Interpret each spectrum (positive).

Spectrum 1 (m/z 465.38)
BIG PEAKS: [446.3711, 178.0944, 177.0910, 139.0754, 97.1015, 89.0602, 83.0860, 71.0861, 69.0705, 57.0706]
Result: Low-mass fragments fit 97.1015 C7H13+, 89.0602 C4H9O2+, 83.0860 C6H11+, 71.0861 C5H11+, 69.0705 C5H9+, 57.0706 C4H9+. Often a marker: 89.0602 (polyethylene glycol unit); isomers are possible. RT = 8.9 min

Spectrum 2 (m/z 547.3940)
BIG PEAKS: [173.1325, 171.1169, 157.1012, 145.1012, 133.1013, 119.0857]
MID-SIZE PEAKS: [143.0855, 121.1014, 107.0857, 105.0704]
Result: Low-mass fragments fit 173.1325 C13H17+, 171.1169 C13H15+, 157.1012 C12H13+, 145.1012 C11H13+, 143.0855 C11H11+, 119.0857 C9H11+, 107.0857 C8H11+, 105.0704 C8H9+. RT = 8.9 min

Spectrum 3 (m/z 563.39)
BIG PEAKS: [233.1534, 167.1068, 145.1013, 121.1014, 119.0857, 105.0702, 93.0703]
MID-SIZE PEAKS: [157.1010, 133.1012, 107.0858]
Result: Low-mass fragments fit 157.1010 C12H13+, 145.1013 C11H13+, 119.0857 C9H11+, 107.0858 C8H11+, 105.0702 C8H9+, 93.0703 C7H9+. RT = 8.9 min

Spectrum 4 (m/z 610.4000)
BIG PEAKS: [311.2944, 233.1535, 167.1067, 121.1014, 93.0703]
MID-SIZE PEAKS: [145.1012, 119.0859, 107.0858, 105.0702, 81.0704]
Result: Low-mass fragments fit 145.1012 C11H13+, 119.0859 C9H11+, 107.0858 C8H11+, 105.0702 C8H9+, 93.0703 C7H9+, 81.0704 C6H9+. RT = 8.9 min

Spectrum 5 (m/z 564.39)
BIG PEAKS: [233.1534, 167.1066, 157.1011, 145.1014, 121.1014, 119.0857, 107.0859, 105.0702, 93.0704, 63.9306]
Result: Low-mass fragments fit 157.1011 C12H13+, 145.1014 C11H13+, 119.0857 C9H11+, 107.0859 C8H11+, 105.0702 C8H9+, 93.0704 C7H9+. RT = 8.9 min

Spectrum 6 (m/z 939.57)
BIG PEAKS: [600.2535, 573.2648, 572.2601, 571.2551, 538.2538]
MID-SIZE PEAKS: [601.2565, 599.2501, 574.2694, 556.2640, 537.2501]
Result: Not annotated. RT = 8.9 min

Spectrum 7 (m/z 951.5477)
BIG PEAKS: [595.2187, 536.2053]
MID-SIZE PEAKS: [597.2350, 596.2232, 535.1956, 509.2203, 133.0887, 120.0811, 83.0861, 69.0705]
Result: Low-mass fragments fit 120.0811 C8H10N+, 83.0861 C6H11+, 69.0705 C5H9+. Often a marker: 120.0811 (phenylalanine immonium); isomers are possible. RT = 9.1 min

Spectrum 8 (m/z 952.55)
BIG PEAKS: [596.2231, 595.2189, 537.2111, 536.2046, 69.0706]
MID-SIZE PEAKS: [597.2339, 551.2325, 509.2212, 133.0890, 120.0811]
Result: Low-mass fragments fit 120.0811 C8H10N+, 69.0706 C5H9+. Often a marker: 120.0811 (phenylalanine immonium); isomers are possible. RT = 9.1 min

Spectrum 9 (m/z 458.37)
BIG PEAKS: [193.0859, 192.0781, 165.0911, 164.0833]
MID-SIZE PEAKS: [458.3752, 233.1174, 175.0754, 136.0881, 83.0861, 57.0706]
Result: Low-mass fragments fit 83.0861 C6H11+, 57.0706 C4H9+. RT = 9.3 min

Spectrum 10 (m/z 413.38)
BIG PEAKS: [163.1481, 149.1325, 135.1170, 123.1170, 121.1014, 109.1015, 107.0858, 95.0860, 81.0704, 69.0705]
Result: Low-mass fragments fit 163.1481 C12H19+, 149.1325 C11H17+, 123.1170 C9H15+, 109.1015 C8H13+, 107.0858 C8H11+, 95.0860 C7H11+, 81.0704 C6H9+, 69.0705 C5H9+. RT = 9.3 min

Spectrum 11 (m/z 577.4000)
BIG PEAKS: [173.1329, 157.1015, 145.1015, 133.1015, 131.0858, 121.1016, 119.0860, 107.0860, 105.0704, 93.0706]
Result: Low-mass fragments fit 173.1329 C13H17+, 157.1015 C12H13+, 145.1015 C11H13+, 131.0858 C10H11+, 119.0860 C9H11+, 107.0860 C8H11+, 105.0704 C8H9+, 93.0706 C7H9+. RT = 9.3 min

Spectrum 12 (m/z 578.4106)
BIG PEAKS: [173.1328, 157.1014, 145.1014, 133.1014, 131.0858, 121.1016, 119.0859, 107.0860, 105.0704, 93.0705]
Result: Low-mass fragments fit 173.1328 C13H17+, 157.1014 C12H13+, 145.1014 C11H13+, 131.0858 C10H11+, 119.0859 C9H11+, 107.0860 C8H11+, 105.0704 C8H9+, 93.0705 C7H9+. RT = 9.3 min

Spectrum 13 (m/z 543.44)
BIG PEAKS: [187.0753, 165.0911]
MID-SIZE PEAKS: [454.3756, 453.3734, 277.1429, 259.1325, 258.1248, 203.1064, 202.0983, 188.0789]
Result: No confident match or formula. RT = 9.5 min

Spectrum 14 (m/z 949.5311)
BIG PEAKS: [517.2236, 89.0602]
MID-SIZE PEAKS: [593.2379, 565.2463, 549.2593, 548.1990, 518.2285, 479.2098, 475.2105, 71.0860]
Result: Low-mass fragments fit 89.0602 C4H9O2+, 71.0860 C5H11+. Often a marker: 89.0602 (polyethylene glycol unit); isomers are possible. RT = 9.5 min

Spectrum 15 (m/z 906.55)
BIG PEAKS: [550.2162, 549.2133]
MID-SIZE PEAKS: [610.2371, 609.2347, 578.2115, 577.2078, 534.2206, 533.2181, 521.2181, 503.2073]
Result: Ion formula probably C54H73N4O8+. What was isolated is the M+1 isotope of that ion. RT = 9.8 min

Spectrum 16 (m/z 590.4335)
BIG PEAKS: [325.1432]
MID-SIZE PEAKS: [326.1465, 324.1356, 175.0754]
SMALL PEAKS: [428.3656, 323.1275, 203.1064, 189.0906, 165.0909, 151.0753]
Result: No confident match or formula. RT = 9.8 min

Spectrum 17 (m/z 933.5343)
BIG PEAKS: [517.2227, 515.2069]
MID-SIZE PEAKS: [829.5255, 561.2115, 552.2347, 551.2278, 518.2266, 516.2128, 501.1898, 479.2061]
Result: Unassigned. RT = 9.9 min

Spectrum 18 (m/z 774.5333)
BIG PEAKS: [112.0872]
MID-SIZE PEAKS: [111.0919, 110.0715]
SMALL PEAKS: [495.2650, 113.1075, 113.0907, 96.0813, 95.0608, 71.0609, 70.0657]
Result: Low-mass fragments fit 113.1075 C6H13N2+, 112.0872 C5H10N3+, 111.0919 C6H11N2+, 110.0715 C5H8N3+. RT = 9.9 min

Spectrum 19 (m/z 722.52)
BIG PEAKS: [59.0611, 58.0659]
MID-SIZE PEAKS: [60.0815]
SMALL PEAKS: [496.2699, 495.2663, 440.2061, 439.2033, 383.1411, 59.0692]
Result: Low-mass fragments fit 60.0815 C3H10N+, 59.0611 C2H7N2+, 58.0659 C3H8N+. RT = 9.9 min

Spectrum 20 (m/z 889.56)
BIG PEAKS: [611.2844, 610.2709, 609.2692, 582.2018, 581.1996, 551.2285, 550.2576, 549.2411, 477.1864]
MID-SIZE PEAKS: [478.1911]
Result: Unassigned. RT = 10.0 min

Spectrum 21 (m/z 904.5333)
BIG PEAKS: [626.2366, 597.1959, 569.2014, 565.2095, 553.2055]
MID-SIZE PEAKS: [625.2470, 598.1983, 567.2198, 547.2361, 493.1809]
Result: No annotation. RT = 10.1 min

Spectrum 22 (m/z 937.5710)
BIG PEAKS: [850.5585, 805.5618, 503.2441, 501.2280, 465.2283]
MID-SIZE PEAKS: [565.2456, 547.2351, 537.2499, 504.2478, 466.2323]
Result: Not annotated. RT = 10.1 min

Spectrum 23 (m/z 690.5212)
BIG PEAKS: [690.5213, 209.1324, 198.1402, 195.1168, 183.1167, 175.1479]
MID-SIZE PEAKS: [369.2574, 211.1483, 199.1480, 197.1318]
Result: No annotation. RT = 10.2 min

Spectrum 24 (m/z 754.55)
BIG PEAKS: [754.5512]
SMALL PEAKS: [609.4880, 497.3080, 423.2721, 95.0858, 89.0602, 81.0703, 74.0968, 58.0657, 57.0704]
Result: Low-mass fragments fit 95.0858 C7H11+, 89.0602 C4H9O2+, 81.0703 C6H9+, 74.0968 C4H12N+, 58.0657 C3H8N+, 57.0704 C4H9+. Often a marker: 89.0602 (polyethylene glycol unit); isomers are possible. RT = 10.3 min

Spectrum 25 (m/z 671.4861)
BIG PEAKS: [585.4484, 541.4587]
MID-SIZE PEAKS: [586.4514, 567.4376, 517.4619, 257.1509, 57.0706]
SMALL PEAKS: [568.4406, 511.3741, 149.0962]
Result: Low-mass fragments fit 149.0962 C10H13O+, 57.0706 C4H9+. RT = 10.3 min

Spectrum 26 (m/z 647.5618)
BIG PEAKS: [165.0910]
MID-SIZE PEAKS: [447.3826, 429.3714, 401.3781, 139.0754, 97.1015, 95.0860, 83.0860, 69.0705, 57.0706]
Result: Low-mass fragments fit 97.1015 C7H13+, 95.0860 C7H11+, 83.0860 C6H11+, 69.0705 C5H9+, 57.0706 C4H9+. RT = 10.5 min

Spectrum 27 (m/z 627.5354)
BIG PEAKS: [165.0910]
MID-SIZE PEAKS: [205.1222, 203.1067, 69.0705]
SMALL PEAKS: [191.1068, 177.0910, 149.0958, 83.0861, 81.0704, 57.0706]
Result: Low-mass fragments fit 83.0861 C6H11+, 81.0704 C6H9+, 69.0705 C5H9+, 57.0706 C4H9+. RT = 10.7 min

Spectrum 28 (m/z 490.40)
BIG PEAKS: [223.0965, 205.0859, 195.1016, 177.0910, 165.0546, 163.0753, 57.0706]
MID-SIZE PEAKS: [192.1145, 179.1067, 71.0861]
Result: Low-mass fragments fit 71.0861 C5H11+, 57.0706 C4H9+. RT = 10.8 min

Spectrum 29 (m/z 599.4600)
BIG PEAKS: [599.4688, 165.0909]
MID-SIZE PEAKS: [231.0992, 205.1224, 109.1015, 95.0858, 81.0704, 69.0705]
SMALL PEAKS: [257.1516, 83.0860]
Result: Low-mass fragments fit 109.1015 C8H13+, 95.0858 C7H11+, 83.0860 C6H11+, 81.0704 C6H9+, 69.0705 C5H9+. RT = 10.8 min

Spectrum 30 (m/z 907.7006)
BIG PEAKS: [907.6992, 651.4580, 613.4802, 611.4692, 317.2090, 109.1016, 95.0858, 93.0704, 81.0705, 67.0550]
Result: Low-mass fragments fit 109.1016 C8H13+, 95.0858 C7H11+, 93.0704 C7H9+, 81.0705 C6H9+, 67.0550 C5H7+. RT = 10.9 min

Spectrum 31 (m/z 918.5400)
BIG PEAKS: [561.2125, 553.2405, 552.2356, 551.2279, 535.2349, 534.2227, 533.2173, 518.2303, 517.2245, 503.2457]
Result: Unknown. RT = 10.9 min

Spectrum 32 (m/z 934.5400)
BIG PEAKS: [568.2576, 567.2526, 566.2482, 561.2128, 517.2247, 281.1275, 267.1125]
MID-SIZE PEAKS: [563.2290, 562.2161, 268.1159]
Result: Unknown. RT = 11.0 min

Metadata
Species: Euphorbiaceae
Acquired on: Q-Exactive Plus
Preparation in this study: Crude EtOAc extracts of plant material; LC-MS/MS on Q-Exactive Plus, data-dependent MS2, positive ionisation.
Method: Q-Exactive Plus, ddMS2, positive mode
Extract: ethyl acetate
Setting: New Caledonia
Material: plant crude extract
Dataset: New Caledonian Euphorbiaceae part2
